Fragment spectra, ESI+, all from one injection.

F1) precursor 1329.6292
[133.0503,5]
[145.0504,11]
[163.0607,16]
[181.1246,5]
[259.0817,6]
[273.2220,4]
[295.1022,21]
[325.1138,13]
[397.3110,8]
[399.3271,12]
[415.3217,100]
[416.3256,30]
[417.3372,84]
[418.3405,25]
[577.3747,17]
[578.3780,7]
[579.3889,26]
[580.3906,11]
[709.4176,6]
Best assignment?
Tentative composition C61H101O31+. Confidence 0.53. RT = 265 s.
Annotated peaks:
133.0503 C5H9O4+
145.0504 C6H9O4+
163.0607 C6H11O5+
259.0817 C11H15O7+
273.2220 C19H29O+
295.1022 C11H19O9+
325.1138 C12H21O10+
397.3110 C27H41O2+
399.3271 C27H43O2+
415.3217 C27H43O3+
417.3372 C27H45O3+

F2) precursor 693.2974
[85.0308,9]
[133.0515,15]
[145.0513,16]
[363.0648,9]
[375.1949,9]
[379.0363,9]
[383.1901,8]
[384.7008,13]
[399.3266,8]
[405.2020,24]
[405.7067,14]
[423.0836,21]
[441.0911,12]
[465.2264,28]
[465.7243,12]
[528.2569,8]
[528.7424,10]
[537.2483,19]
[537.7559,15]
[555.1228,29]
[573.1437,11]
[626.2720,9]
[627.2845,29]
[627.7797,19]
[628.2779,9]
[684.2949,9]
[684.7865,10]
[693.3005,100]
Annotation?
No formula scored well. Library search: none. RT = 267 s

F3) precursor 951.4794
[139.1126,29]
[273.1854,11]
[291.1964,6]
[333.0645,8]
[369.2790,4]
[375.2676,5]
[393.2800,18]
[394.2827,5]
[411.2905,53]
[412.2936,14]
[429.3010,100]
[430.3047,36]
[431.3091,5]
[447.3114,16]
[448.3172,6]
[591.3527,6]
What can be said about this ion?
C45H75O21+; most likely C45H74O21 as [M+H]+. No structure assigned. Class: Steroids and steroid derivatives. Confidence 0.80. RT = 260 s.
Annotated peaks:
139.1126 C9H15O+
273.1854 C18H25O2+
291.1964 C18H27O3+
369.2790 C25H37O2+
393.2800 C27H37O2+
411.2905 C27H39O3+
429.3010 C27H41O4+
447.3114 C27H43O5+
591.3527 C33H51O9+

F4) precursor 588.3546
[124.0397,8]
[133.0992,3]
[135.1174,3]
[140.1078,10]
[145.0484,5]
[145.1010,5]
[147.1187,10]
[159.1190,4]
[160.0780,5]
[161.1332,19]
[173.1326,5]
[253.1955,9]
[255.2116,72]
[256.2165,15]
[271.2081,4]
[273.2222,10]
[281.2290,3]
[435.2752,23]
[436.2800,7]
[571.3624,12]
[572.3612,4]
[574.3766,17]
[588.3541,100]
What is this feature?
Small ions: 173.1326 C13H17+, 161.1332 C12H17+. No formula scored well. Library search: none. RT = 267 s

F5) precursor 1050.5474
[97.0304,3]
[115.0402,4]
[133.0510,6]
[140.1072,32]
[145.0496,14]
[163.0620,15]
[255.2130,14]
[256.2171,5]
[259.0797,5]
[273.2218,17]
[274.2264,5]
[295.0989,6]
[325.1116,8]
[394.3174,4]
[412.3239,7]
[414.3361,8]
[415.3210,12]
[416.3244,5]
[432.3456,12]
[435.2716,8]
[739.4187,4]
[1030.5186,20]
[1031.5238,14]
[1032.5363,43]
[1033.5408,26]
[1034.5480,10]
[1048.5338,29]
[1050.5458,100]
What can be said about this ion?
Mass differences fit H2O to 1032.5363. Small ions: 115.0402 C5H7O3+. No formula scored well. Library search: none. RT = 263 s

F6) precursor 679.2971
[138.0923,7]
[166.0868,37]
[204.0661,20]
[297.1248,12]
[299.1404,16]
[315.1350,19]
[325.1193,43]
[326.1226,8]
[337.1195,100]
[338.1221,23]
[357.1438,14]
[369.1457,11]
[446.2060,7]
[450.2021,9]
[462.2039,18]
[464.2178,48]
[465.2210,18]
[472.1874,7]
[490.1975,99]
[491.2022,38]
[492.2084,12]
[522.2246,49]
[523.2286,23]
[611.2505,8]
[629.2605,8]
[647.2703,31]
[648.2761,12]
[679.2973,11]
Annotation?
[M+H]+ of C35H42N4O10; best candidate, uncertain: Hv-NCC-1, COC(=O)C1C(=O)c2c([nH]c(Cc3[nH]c(C=O)c(C)c3CCO)c2C)C1c1[nH]c(CC2NC(=O)C(C(O)CO)=C2C)c(C)c1CCC(=O)O. Confidence 0.69. RT = 260 s.
Annotated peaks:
138.0923 C8H12NO+
166.0868 C9H12NO2+
204.0661 C11H10NO3+
297.1248 C17H17N2O3+
299.1404 C17H19N2O3+
315.1350 C17H19N2O4+
325.1193 C18H17N2O4+
337.1195 C19H17N2O4+
369.1457 C20H21N2O5+
446.2060 C20H32NO10+
462.2039 C26H28N3O5+
472.1874 C27H26N3O5+
522.2246 C28H32N3O7+ loss of C7H11NO3
629.2605 C34H37N4O8+ loss of CH6O2
679.2973 precursor
Candidates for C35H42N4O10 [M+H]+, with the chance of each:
Hv-NCC-1, COC(=O)C1C(=O)c2c([nH]c(Cc3[nH]c(C=O)c(C)c3CCO)c2C)C1c1[nH]c(CC2NC(=O)C(C(O)CO)=C2C)c(C)c1CCC(=O)O (69%)
other (31%)

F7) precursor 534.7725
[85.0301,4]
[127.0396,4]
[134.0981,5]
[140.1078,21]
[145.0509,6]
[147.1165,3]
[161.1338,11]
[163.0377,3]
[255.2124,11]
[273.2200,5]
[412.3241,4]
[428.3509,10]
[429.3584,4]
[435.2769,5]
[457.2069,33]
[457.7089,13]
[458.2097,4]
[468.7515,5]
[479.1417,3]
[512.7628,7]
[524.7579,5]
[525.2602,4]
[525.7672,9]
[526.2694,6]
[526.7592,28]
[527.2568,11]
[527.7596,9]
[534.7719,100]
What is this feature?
Small ions: 161.1338 C12H17+, 134.0981 C9H12N+. No formula scored well. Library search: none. RT = 259 s

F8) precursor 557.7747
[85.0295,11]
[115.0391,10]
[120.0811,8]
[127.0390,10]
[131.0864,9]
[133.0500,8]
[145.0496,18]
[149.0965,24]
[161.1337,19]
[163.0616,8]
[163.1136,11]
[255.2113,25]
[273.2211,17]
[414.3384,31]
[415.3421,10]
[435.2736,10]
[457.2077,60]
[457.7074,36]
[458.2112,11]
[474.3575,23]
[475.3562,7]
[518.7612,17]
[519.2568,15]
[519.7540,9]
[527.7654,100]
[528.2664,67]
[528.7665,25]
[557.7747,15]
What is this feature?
Mass differences fit CH2O to 527.7654. Small ions: 163.1136 C11H15O+, 161.1337 C12H17+, 131.0864 C10H11+, 120.0811 C8H10N+, 115.0391 C5H7O3+, 85.0295 C4H5O2+. No formula scored well. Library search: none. RT = 258 s

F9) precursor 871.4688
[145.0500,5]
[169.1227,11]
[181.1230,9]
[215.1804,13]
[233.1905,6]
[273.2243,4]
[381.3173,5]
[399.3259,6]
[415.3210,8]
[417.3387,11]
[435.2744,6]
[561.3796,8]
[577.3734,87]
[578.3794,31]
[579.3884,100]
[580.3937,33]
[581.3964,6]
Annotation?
Tentative composition C44H71O17+. RT = 265 s

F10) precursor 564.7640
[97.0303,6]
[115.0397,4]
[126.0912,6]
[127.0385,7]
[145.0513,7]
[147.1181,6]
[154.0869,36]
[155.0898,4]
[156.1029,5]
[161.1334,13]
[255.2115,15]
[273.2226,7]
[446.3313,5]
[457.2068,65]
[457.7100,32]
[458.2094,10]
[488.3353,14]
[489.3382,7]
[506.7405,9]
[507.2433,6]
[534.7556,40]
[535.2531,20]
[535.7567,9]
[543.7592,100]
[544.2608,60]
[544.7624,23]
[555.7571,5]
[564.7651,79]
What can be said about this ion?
Mass differences fit CH2O to 534.7556. Small ions: 161.1334 C12H17+, 147.1181 C11H15+. No formula scored well. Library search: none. RT = 270 s

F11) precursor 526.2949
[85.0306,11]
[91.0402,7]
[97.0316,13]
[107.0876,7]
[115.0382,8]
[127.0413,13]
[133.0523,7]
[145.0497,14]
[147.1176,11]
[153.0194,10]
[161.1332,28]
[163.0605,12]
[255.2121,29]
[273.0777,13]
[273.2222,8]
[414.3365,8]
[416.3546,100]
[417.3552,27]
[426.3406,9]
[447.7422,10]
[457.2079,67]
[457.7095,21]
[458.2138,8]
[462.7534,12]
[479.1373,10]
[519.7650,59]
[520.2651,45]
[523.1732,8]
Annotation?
Small ions: 161.1332 C12H17+, 147.1176 C11H15+, 91.0402 C3H7O3+. No formula scored well. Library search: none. RT = 255 s

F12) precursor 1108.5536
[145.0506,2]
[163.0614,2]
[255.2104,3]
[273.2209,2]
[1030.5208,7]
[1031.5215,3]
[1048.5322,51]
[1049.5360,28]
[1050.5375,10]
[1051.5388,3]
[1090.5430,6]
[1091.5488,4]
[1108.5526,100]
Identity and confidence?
Mass differences fit H2O to 1090.5430, C2H4O2 to 1048.5322. No formula scored well. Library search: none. RT = 252 s

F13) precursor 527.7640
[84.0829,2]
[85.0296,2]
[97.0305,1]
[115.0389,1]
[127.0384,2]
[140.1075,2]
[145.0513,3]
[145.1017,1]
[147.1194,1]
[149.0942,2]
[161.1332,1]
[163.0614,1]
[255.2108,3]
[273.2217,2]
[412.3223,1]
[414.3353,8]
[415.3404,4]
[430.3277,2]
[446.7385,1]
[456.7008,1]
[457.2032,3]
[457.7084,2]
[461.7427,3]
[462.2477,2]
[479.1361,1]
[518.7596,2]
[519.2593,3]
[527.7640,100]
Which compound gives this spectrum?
Small ions: 161.1332 C12H17+, 145.1017 C11H13+, 115.0389 C5H7O3+, 85.0296 C4H5O2+. No formula scored well. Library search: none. RT = 268 s

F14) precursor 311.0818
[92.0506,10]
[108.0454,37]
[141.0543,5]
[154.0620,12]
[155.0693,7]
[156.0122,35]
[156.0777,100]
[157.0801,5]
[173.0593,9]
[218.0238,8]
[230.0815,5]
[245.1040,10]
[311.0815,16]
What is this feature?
[M+H]+ of C12H14N4O4S, probably Sulfadimethoxine, COc1cc(NS(=O)(=O)c2ccc(N)cc2)nc(OC)n1. Confidence 0.79. RT = 259 s.
Annotated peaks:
92.0506 C6H6N+ (piece *c1ccc(N)cc1)
108.0454 C6H6NO+
154.0620 C6H8N3O2+ (piece *Nc1cc(OC)nc(OC)n1)
156.0122 C6H6NO2S+ (piece *S(=O)(=O)c1ccc(N)cc1)
156.0777 C6H10N3O2+ (piece *Nc1cc(OC)nc(OC)n1)
218.0238 C6H8N3O4S+ (piece *S(=O)(=O)Nc1cc(OC)nc(OC)n1)
245.1040 C12H13N4O2+ loss of H2O2S
311.0815 precursor
Candidates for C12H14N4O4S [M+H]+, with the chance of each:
Sulfadimethoxine, COc1cc(NS(=O)(=O)c2ccc(N)cc2)nc(OC)n1 (79%)
sulphamoprine, COc1cc(OC)nc(NS(=O)(=O)c2ccc(N)cc2)n1 (9%)
Sulfadoxine, COc1ncnc(NS(=O)(=O)c2ccc(N)cc2)c1OC (5%)
other (7%)

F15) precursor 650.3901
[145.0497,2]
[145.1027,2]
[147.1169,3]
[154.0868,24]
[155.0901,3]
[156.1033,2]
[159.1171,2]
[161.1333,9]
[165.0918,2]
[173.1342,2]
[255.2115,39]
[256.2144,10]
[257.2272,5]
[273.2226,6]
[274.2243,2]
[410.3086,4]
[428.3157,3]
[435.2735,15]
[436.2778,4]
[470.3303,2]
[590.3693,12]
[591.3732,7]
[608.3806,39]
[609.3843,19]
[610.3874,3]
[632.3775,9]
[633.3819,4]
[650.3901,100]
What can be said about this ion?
Tentative composition C35H56NO10+. Confidence 0.74. RT = 269 s.
Annotated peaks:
145.0497 C6H9O4+
145.1027 C11H13+
147.1169 C11H15+
154.0868 C8H12NO2+
156.1033 C8H14NO2+
159.1171 C12H15+
161.1333 C12H17+
165.0918 C10H13O2+
173.1342 C13H17+
255.2115 C19H27+
257.2272 C19H29+
273.2226 C19H29O+
410.3086 C27H40NO2+
470.3303 C29H44NO4+ loss of C6H12O6
590.3693 C33H52NO8+ loss of C2H4O2
608.3806 C33H54NO9+ loss of C2H2O
650.3901 precursor

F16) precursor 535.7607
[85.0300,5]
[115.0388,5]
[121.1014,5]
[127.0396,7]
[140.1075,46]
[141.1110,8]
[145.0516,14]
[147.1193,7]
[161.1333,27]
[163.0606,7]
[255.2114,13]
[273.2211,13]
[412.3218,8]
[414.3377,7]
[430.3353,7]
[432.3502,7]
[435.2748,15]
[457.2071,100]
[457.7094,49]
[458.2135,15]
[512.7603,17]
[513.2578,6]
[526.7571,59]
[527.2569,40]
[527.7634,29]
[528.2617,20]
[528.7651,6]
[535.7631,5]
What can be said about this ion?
Small ions: 161.1333 C12H17+, 115.0388 C5H7O3+. No formula scored well. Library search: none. RT = 262 s

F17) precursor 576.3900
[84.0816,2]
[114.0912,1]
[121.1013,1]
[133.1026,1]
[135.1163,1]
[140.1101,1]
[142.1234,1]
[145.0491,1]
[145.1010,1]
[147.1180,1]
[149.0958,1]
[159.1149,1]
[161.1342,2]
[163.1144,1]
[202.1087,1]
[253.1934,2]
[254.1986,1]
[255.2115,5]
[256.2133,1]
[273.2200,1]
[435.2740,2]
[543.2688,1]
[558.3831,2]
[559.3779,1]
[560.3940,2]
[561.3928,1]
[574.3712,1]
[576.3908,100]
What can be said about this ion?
[M+H]+ of C33H53NO7; a weak lead is 3beta-{O-glucopyranosyloxy}-22alphaN-spirosol-5-ene, CC1CCC2(NC1)OC1CC3C4CC=C5CC(OC6OC(CO)C(O)C(O)C6O)CCC5(C)C4CCC3(C)C1C2C or something close to it. Confidence 0.55. RT = 268 s.
Annotated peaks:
84.0816 C5H10N+
114.0912 C6H12NO+
121.1013 C9H13+
133.1026 C10H13+
142.1234 C8H16NO+
145.1010 C11H13+
147.1180 C11H15+
161.1342 C12H17+
202.1087 C9H16NO4+
255.2115 C19H27+
435.2740 C25H39O6+ loss of C8H15NO
558.3831 C33H52NO6+ loss of H2O
576.3908 precursor
Candidates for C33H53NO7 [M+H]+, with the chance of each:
3beta-{O-glucopyranosyloxy}-22alphaN-spirosol-5-ene, CC1CCC2(NC1)OC1CC3C4CC=C5CC(OC6OC(CO)C(O)C(O)C6O)CCC5(C)C4CCC3(C)C1C2C (55%)
CC1CC(O)C2C(C)C3C(CC4C5CC=C6CC(OC7OC(CO)C(O)C(O)C7O)CCC6(C)C5CCC43C)N2C1 (4%)
other (41%)

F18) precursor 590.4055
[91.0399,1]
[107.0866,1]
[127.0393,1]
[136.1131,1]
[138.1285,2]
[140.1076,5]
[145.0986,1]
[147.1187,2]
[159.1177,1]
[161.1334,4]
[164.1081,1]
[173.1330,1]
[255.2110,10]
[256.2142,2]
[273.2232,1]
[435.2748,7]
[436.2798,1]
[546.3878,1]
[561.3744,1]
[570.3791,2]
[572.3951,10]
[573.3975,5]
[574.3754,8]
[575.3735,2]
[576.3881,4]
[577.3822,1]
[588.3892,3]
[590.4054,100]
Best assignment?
C34H56NO7+; most likely C34H55NO7 as [M+H]+. No structure assigned. Confidence 0.78. RT = 258 s.
Annotated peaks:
91.0399 C3H7O3+
107.0866 C8H11+
127.0393 C6H7O3+
136.1131 C9H14N+
138.1285 C9H16N+
140.1076 C8H14NO+
159.1177 C12H15+
161.1334 C12H17+
164.1081 C10H14NO+
173.1330 C13H17+
255.2110 C19H27+
273.2232 C19H29O+
435.2748 C25H39O6+ loss of C9H17NO
572.3951 C34H54NO6+ loss of H2O
574.3754 C33H52NO7+ loss of CH4
590.4054 precursor

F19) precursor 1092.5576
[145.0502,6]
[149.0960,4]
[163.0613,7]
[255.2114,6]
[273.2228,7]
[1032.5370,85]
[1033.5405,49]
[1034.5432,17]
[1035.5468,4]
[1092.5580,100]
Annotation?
Tentative composition C52H86NO23+. Confidence 0.53. RT = 270 s.
Annotated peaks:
145.0502 C6H9O4+
149.0960 C10H13O+
163.0613 C6H11O5+
255.2114 C19H27+
273.2228 C19H29O+
1032.5370 C50H82NO21+ loss of C2H4O2
1092.5580 precursor
Candidates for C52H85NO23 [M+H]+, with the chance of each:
CC(=O)OC1CC(C)CNC12OC1CC3C4CCC5CC(OC6OC(CO)C(OC7OC(CO)C(O)C(OC8OCC(O)C(O)C8O)C7OC7OC(CO)C(O)C(O)C7O)C(O)C6O)CCC5(C)C4CCC3(C)C1C2C (40%)
other (60%)

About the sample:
Source given for the study: food metagenome
Instrument: maXis
Run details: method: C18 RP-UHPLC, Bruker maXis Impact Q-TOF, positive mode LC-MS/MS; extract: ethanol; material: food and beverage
Project: Global Foodomics dataset 3500
MassIVE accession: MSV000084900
